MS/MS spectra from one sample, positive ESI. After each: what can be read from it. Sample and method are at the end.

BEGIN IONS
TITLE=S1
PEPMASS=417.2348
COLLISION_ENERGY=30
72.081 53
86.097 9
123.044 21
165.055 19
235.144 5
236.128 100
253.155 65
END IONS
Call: Low-mass fragments fit 123.044 C7H7O2+, 86.097 C5H12N+, 72.081 C4H10N+. Tentative formulas, best first: C18H33N4O7+, score 0.46. The spectrum may be mixed. It comes off at 7.6 min.

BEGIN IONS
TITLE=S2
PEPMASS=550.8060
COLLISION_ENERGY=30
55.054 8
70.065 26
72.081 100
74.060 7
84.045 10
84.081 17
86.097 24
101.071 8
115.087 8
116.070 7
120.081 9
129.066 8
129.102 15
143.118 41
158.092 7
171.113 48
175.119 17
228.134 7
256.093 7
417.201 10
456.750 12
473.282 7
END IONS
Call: Low-mass fragments fit 171.113 C8H15N2O2+, 143.118 C7H15N2O+, 72.081 C4H10N+. It comes off at 7.6 min.

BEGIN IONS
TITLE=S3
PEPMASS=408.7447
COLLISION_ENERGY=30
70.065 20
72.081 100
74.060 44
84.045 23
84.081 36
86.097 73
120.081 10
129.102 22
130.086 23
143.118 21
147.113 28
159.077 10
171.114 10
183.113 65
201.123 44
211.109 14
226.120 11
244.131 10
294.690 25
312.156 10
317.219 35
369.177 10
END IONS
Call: Low-mass fragments fit 86.097 C5H12N+, 74.060 C3H8NO+, 72.081 C4H10N+. Commonly read as 86.097 (leucine or isoleucine immonium), though other structures fit. It comes off at 7.6 min.

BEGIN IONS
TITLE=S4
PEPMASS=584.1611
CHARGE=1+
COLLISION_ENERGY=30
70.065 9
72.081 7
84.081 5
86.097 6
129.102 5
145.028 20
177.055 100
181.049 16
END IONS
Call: Best ion formula, uncertain: C25H30NO15+. It comes off at 7.5 min.
Chance of each structure for C25H26O15 [M+NH4]+: 0.09 COc1cc(C=CC(=O)OC(C(=O)O)C(O)C(O)C(OC(=O)c2cc(OC)c(O)c(OC)c2)C(=O)O)ccc1O (in silico) | 0.04 COc1cc(C=CC(=O)OC(C(O)C(=O)O)C(O)C(OC(=O)c2cc(OC)c(O)c(OC)c2)C(=O)O)ccc1O (in silico) | 0.87 something else

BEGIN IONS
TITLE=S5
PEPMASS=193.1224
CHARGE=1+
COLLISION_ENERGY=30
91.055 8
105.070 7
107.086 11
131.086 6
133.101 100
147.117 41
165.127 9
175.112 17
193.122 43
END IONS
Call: Precursor loses H2O to 175.112, CH2O2 to 147.117, C2H4O2 to 133.101. Assigned ions: 147.117 C11H15+, 133.101 C10H13+. [M+H-H2O]+ of C12H18O3; probably Jasmonic acid, CCC=CCC1C(=O)CCC1CC(=O)O or a near isomer. It comes off at 7.6 min.
Chance of each structure for C12H18O3 [M+H-H2O]+: 0.38 Jasmonic acid, CCC=CCC1C(=O)CCC1CC(=O)O | 0.62 something else

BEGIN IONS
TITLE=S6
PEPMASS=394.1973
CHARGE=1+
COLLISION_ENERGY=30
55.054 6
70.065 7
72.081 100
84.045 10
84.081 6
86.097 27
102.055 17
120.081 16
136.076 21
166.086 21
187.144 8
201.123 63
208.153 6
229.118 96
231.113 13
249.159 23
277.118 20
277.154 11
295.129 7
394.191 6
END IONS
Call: Fragments: 249.159 C14H21N2O2+, 229.118 C10H17N2O4+, 201.123 C9H17N2O3+, 136.076 C8H10NO+, 86.097 C5H12N+, 72.081 C4H10N+. Tentatively Val-Glu-Phe, CC(C)C(N)C(=O)NC(CCC(=O)O)C(=O)NC(Cc1ccccc1)C(=O)O or a related isomer (C19H27N3O6, [M+H]+). It comes off at 7.6 min.
Chance of each structure for C19H27N3O6 [M+H]+: 0.69 Val-Glu-Phe, CC(C)C(N)C(=O)NC(CCC(=O)O)C(=O)NC(Cc1ccccc1)C(=O)O | 0.31 something else

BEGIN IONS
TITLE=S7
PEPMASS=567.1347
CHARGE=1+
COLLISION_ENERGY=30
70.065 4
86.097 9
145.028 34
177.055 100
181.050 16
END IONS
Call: Best ion formula, uncertain: C25H27O15+. It comes off at 7.5 min.
Chance of each structure for C25H26O15 [M+H]+: 0.13 COc1cc(C=CC(=O)OC(C(=O)O)C(O)C(O)C(OC(=O)c2cc(OC)c(O)c(OC)c2)C(=O)O)ccc1O (in silico) | 0.87 something else

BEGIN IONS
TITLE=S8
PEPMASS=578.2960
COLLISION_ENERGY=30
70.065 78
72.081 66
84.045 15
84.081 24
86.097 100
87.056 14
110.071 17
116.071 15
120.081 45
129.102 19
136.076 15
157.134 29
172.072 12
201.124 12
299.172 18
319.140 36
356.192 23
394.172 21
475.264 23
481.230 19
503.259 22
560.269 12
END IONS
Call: Likely formula C26H39N7O8 ([M+H]+, ion C26H40N7O8+). Class: Polypeptides. It comes off at 7.5 min.

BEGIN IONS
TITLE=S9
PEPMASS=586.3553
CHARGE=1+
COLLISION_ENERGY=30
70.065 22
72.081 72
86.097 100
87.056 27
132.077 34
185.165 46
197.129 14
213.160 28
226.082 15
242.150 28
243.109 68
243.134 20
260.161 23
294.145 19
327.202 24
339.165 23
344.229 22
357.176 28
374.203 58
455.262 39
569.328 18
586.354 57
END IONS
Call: Precursor loses NH3 to 569.328. Assigned ions: 86.097 C5H12N+, 72.081 C4H10N+. Tentatively CC(C)CC(N)C(=O)NC(CC(C)C)C(=O)NC(C(=O)NC(CCC(N)=O)C(=O)NC(CC(N)=O)C(=O)O)C(C)C or a related isomer (C26H47N7O8, [M+H]+). It comes off at 7.6 min.

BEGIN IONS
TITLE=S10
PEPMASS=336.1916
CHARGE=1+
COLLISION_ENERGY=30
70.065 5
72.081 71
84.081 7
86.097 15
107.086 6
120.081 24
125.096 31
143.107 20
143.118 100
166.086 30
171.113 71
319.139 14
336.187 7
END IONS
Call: Fragment formulas: 171.113 C8H15N2O2+, 143.118 C7H15N2O+, 125.096 C8H13O+, 72.081 C4H10N+. Tentatively Ala-Val-Phe, CC(N)C(=O)NC(C(=O)NC(Cc1ccccc1)C(=O)O)C(C)C or a related isomer (C17H25N3O4, [M+H]+). The spectrum may be mixed. It comes off at 7.6 min.
Chance of each structure for C17H25N3O4 [M+H]+: 0.25 Ala-Val-Phe, CC(N)C(=O)NC(C(=O)NC(Cc1ccccc1)C(=O)O)C(C)C | 0.07 Val-Ala-Phe, CC(NC(=O)C(N)C(C)C)C(=O)NC(Cc1ccccc1)C(=O)O | 0.68 something else

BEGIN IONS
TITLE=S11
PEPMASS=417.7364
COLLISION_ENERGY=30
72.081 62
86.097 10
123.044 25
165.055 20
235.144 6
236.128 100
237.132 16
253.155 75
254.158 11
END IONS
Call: Low-mass fragments fit 123.044 C7H7O2+, 86.097 C5H12N+, 72.081 C4H10N+. The spectrum may be mixed. It comes off at 7.6 min.

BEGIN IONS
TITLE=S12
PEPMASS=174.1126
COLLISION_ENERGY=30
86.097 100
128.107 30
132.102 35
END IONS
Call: Precursor loses C2H2O to 132.102, CH2O2 to 128.107. Main product ions: 132.102 C6H14NO2+, 128.107 C7H14NO+, 86.097 C5H12N+. Tentatively N-acetyl-l-leucine, CC(=O)NC(CC(C)C)C(=O)O or a related isomer (C8H15NO3, [M+H]+). It comes off at 7.6 min.
Chance of each structure for C8H15NO3 [M+H]+: 0.63 N-acetyl-l-leucine, CC(=O)NC(CC(C)C)C(=O)O | 0.06 N-Acetyl-allo-isoleucine, CCC(C)C(NC(C)=O)C(=O)O | 0.06 N-acetyl-d-norleucine, CCCCC(NC(C)=O)C(=O)O | 0.25 something else

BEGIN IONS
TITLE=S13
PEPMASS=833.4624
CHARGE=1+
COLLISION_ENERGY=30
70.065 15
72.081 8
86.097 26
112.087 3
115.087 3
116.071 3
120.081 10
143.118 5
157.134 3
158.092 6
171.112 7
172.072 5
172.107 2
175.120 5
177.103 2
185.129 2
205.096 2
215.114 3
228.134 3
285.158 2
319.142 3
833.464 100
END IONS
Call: Low-mass fragments fit 120.081 C8H10N+, 86.097 C5H12N+, 70.065 C4H8N+. Commonly read as 120.081 (phenylalanine immonium), 86.097 (leucine or isoleucine immonium), 70.065 (proline immonium), though other structures fit. It comes off at 7.6 min.

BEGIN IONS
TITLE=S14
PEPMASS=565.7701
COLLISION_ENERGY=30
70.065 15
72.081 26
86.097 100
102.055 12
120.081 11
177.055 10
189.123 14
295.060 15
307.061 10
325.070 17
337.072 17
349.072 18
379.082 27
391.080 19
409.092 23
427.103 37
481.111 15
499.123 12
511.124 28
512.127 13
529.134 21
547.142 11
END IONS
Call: Low-mass fragments fit 86.097 C5H12N+, 72.081 C4H10N+, 70.065 C4H8N+. Commonly read as 86.097 (leucine or isoleucine immonium), 70.065 (proline immonium), though other structures fit. The spectrum may be mixed. It comes off at 7.6 min.

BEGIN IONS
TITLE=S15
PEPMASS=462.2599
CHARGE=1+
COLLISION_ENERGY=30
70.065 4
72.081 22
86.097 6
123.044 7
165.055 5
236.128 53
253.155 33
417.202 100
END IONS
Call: Precursor loses C2H7N to 417.202. Best ion formula, uncertain: C24H36N3O6+. It comes off at 7.6 min.

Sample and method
Acquired on: Thermo Q Exactive Orbitrap
Study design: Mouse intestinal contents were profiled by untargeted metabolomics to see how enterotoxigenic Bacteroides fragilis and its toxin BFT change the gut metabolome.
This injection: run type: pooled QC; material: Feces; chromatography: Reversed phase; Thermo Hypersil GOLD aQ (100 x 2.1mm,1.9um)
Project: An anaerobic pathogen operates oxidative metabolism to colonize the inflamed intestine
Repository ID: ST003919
